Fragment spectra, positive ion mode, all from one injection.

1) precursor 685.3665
83.0511 ; intensité 19.0
95.0499 ; intensité 100.0 (C6H7O+)
143.0859 ; intensité 3.3
149.0948 ; intensité 3.8
161.0950 ; intensité 11.0 (C11H13O+)
169.1019 ; intensité 3.0
177.0880 ; intensité 3.8
187.1093 ; intensité 3.6
201.1280 ; intensité 3.5
209.1317 ; intensité 3.9
211.1118 ; intensité 4.1 (C15H15O+)
225.1222 ; intensité 4.3 (C11H17N2O3+)
229.1238 ; intensité 3.3
229.1550 ; intensité 9.6 (C11H21N2O3+)
235.1478 ; intensité 3.3
239.1386 ; intensité 6.4 (C12H19N2O3+)
243.1385 ; intensité 3.3
249.1625 ; intensité 7.8 (C19H21+)
257.1876 ; intensité 3.7
267.1726 ; intensité 24.7
277.1584 ; intensité 10.4 (C20H21O+)
285.1819 ; intensité 12.5
295.1676 ; intensité 40.2
296.1750 ; intensité 3.7
313.1769 ; intensité 24.9
314.1839 ; intensité 3.4
331.1850 ; intensité 4.2 (C15H27N2O6+)
355.1874 ; intensité 9.3
373.1979 ; intensité 3.0
415.2115 ; intensité 5.4
467.2411 ; intensité 6.9
527.2633 ; intensité 78.2
528.2665 ; intensité 15.4
567.2943 ; intensité 88.3
568.2979 ; intensité 16.6
685.3667 ; intensité 6.3 (C37H53N2O10+ (precursor))
Interpretation: Tentative composition C37H53N2O10+. Another ion of the same compound would help confirm this. Eluted at 7.0 min.

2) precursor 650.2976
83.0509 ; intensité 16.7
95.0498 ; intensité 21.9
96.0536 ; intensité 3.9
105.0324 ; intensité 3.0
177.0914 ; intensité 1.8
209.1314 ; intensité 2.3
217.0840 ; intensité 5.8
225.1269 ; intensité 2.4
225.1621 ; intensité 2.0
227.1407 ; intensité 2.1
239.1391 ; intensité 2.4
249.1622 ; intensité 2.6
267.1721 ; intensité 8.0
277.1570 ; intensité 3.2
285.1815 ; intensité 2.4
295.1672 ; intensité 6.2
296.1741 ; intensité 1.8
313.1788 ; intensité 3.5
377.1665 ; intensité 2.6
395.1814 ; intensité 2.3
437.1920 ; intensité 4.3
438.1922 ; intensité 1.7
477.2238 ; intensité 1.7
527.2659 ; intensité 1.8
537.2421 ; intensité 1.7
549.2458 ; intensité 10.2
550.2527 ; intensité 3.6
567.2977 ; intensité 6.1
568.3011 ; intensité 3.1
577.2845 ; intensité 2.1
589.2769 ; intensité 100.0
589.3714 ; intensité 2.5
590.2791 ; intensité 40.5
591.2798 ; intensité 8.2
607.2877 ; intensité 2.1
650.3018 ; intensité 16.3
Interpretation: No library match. Tentative formulas, best first: C36H44NO10+ 0.11. Eluted at 7.0 min.

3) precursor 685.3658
83.0501 ; intensité 24.6 (C5H7O+)
95.0498 ; intensité 100.0 (C6H7O+)
109.1009 ; intensité 4.9 (C8H13+)
137.0966 ; intensité 3.6
145.0997 ; intensité 3.7
149.0957 ; intensité 4.3 (C10H13O+)
161.0972 ; intensité 13.1 (C11H13O+)
171.1163 ; intensité 3.8
187.1110 ; intensité 3.8
201.1227 ; intensité 6.7 (C9H17N2O3+)
211.1097 ; intensité 5.2
225.1236 ; intensité 4.2 (C11H17N2O3+)
229.1202 ; intensité 5.5
229.1588 ; intensité 8.8 (C16H21O+)
239.1399 ; intensité 3.7
239.1790 ; intensité 5.4 (C18H23+)
249.1600 ; intensité 12.1 (C14H21N2O2+)
253.1214 ; intensité 3.5
255.1349 ; intensité 7.1
257.1880 ; intensité 3.7
267.1711 ; intensité 28.3
277.1563 ; intensité 12.2
285.1827 ; intensité 12.3
295.1682 ; intensité 36.4 (C20H23O2+)
296.1709 ; intensité 6.0
313.1785 ; intensité 21.6
331.1923 ; intensité 4.3
355.1906 ; intensité 9.2 (C22H27O4+)
373.2002 ; intensité 3.9
415.2121 ; intensité 6.0 (C24H31O6+)
467.2460 ; intensité 4.7 (C28H35O6+)
527.2623 ; intensité 75.3
528.2724 ; intensité 14.6
567.2949 ; intensité 87.3
568.3010 ; intensité 19.5
685.3632 ; intensité 5.7 (C37H53N2O10+ (precursor))
Interpretation: Tentative composition C37H53N2O10+. Another ion of the same compound would help confirm this. Eluted at 7.0 min.

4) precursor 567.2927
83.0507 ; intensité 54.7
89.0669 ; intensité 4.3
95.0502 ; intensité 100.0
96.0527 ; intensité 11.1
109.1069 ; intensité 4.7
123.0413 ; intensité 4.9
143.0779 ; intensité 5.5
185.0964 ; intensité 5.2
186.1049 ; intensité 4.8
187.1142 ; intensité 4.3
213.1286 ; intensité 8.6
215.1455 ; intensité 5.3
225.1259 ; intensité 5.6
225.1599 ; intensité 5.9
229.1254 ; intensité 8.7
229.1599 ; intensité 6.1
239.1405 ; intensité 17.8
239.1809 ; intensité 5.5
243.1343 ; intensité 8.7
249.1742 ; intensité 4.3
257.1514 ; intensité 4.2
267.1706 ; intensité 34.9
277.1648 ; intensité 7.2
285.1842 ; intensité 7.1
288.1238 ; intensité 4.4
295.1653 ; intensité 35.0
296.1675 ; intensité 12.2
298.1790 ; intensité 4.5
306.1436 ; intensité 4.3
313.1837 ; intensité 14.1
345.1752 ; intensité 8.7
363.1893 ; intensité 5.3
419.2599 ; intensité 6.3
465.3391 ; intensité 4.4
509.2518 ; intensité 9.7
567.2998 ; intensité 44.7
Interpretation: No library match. Tentative formulas, best first: C28H48NaO8S+ 0.08. By mass alone: 83.0507 C5H7O+. Eluted at 7.0 min.

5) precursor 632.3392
83.0512 ; intensité 87.4
84.0535 ; intensité 6.3
149.0956 ; intensité 8.4 (C10H13O+)
161.0948 ; intensité 17.8 (C11H13O+)
173.0945 ; intensité 8.1 (C12H13O+)
177.0878 ; intensité 7.6
187.1098 ; intensité 10.8 (C13H15O+)
197.1308 ; intensité 6.8 (C15H17+)
201.1274 ; intensité 8.0 (C14H17O+)
211.1107 ; intensité 7.3 (C15H15O+)
215.1404 ; intensité 6.2 (C15H19O+)
225.1258 ; intensité 12.7 (C16H17O+)
229.1189 ; intensité 7.4
229.1568 ; intensité 13.6 (C16H21O+)
239.1422 ; intensité 11.5 (C17H19O+)
239.1777 ; intensité 7.3 (C18H23+)
249.1624 ; intensité 12.4 (C19H21+)
253.1564 ; intensité 7.9 (C18H21O+)
257.1508 ; intensité 6.7 (C17H21O2+)
257.1892 ; intensité 6.8 (C18H25O+)
267.1727 ; intensité 47.8 (C19H23O+)
268.1759 ; intensité 9.2
277.1555 ; intensité 16.0 (C20H21O+)
285.1826 ; intensité 21.8 (C19H25O2+)
295.1678 ; intensité 59.7 (C20H23O2+)
296.1715 ; intensité 14.7
313.1773 ; intensité 48.6 (C20H25O3+)
314.1808 ; intensité 8.6
355.1882 ; intensité 16.6 (C22H27O4+)
373.2005 ; intensité 11.0 (C22H29O5+)
415.2091 ; intensité 8.9 (C24H31O6+)
455.2440 ; intensité 7.9 (C27H35O6+ (C7H15NO4 lost))
515.2632 ; intensité 100.0 (C29H39O8+ (C5H11NO2 lost))
516.2657 ; intensité 35.8
555.2941 ; intensité 82.6 (C32H43O8+ (C2H7NO2 lost))
556.2997 ; intensité 26.9
Interpretation: Tentatively CC=C(C)C(=O)OC1C(C)C(=O)C23CC(C)C(OC(C)=O)C2(C=C(C)C(OC(C)=O)C(OC(=O)C(C)=CC)C2C1C2(C)C)O3 or a related isomer (C34H46O10, [M+NH4]+). Eluted at 7.0 min.

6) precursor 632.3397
83.0508 ; intensité 92.9 (C5H7O+)
149.0939 ; intensité 6.2 (C10H13O+)
161.0954 ; intensité 15.1 (C11H13O+)
173.0944 ; intensité 6.2 (C12H13O+)
177.0906 ; intensité 7.7 (C11H13O2+)
187.1107 ; intensité 10.6 (C13H15O+)
197.1338 ; intensité 7.0 (C15H17+)
201.1254 ; intensité 9.1 (C14H17O+)
211.1109 ; intensité 7.3 (C15H15O+)
225.1262 ; intensité 10.4 (C16H17O+)
229.1206 ; intensité 7.9 (C15H17O2+)
229.1564 ; intensité 13.2 (C16H21O+)
239.1426 ; intensité 12.8 (C17H19O+)
239.1789 ; intensité 6.4 (C18H23+)
249.1622 ; intensité 11.0 (C19H21+)
253.1566 ; intensité 9.1 (C18H21O+)
255.1358 ; intensité 7.3 (C17H19O2+)
257.1526 ; intensité 6.1 (C17H21O2+)
267.1723 ; intensité 49.0 (C19H23O+)
268.1763 ; intensité 8.5
277.1581 ; intensité 12.8 (C20H21O+)
285.1843 ; intensité 21.2 (C19H25O2+)
295.1681 ; intensité 62.5 (C20H23O2+)
296.1717 ; intensité 11.8
313.1776 ; intensité 49.1 (C20H25O3+)
314.1821 ; intensité 10.6
331.1912 ; intensité 7.0 (C20H27O4+)
355.1874 ; intensité 15.7 (C22H27O4+)
373.2010 ; intensité 12.0 (C22H29O5+)
415.2098 ; intensité 8.7 (C24H31O6+)
455.2402 ; intensité 8.1 (C27H35O6+ (C7H15NO4 lost))
515.2634 ; intensité 100.0 (C29H39O8+ (C5H11NO2 lost))
516.2650 ; intensité 34.8
555.2947 ; intensité 83.3 (C32H43O8+ (C2H7NO2 lost))
556.2994 ; intensité 32.7
557.3021 ; intensité 6.0
Interpretation: Tentatively CC=C(C)C(=O)OC1C(C)C(=O)C23CC(C)C(OC(C)=O)C2(C=C(C)C(OC(C)=O)C(OC(=O)C(C)=CC)C2C1C2(C)C)O3 or a related isomer (C34H46O10, [M+NH4]+). Eluted at 7.1 min.

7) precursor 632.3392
83.0508 ; intensité 100.0 (C5H7O+)
84.0536 ; intensité 6.9
109.1031 ; intensité 6.2
149.0944 ; intensité 9.3 (C10H13O+)
161.0953 ; intensité 15.6 (C11H13O+)
173.0939 ; intensité 7.3 (C12H13O+)
177.0901 ; intensité 7.5 (C11H13O2+)
187.1113 ; intensité 10.4 (C13H15O+)
201.1252 ; intensité 6.0 (C14H17O+)
211.1097 ; intensité 9.5 (C15H15O+)
225.1252 ; intensité 10.5 (C16H17O+)
225.1624 ; intensité 6.7 (C17H21+)
229.1199 ; intensité 7.0 (C15H17O2+)
229.1579 ; intensité 11.8 (C16H21O+)
239.1408 ; intensité 10.5 (C17H19O+)
239.1796 ; intensité 6.4 (C18H23+)
249.1609 ; intensité 10.1 (C19H21+)
253.1549 ; intensité 9.5
257.1880 ; intensité 6.9 (C18H25O+)
267.1722 ; intensité 44.5 (C19H23O+)
268.1772 ; intensité 9.5
277.1550 ; intensité 13.2 (C20H21O+)
285.1824 ; intensité 20.2 (C19H25O2+)
295.1675 ; intensité 57.4 (C20H23O2+)
296.1706 ; intensité 11.4
313.1779 ; intensité 45.8 (C20H25O3+)
314.1805 ; intensité 6.8
355.1887 ; intensité 19.1 (C22H27O4+)
373.1996 ; intensité 7.8 (C22H29O5+)
415.2111 ; intensité 9.1 (C24H31O6+)
455.2438 ; intensité 6.8 (C27H35O6+ (C7H15NO4 lost))
515.2620 ; intensité 89.0 (C29H39O8+ (C5H11NO2 lost))
516.2665 ; intensité 27.7
555.2939 ; intensité 80.0 (C32H43O8+ (C2H7NO2 lost))
556.2973 ; intensité 30.2
557.2999 ; intensité 8.1
Interpretation: Tentatively CC=C(C)C(=O)OC1C(C)C(=O)C23CC(C)C(OC(C)=O)C2(C=C(C)C(OC(C)=O)C(OC(=O)C(C)=CC)C2C1C2(C)C)O3 or a related isomer (C34H46O10, [M+NH4]+). Eluted at 7.1 min.

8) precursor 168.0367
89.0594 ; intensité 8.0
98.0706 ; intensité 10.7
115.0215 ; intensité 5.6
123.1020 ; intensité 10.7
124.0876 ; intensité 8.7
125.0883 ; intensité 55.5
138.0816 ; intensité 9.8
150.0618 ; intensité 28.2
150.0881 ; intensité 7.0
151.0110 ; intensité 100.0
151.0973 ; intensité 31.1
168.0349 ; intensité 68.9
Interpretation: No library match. Formula: undetermined. Mass differences fit NH3 to 151.0110. Eluted at 7.1 min.

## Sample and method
Source given for the study: eudicotyledons
MS platform: Maxis II q-TOF
Preparation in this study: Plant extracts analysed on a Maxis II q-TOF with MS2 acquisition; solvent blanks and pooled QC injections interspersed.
Material: stem
Dataset: Various plant parts
Repository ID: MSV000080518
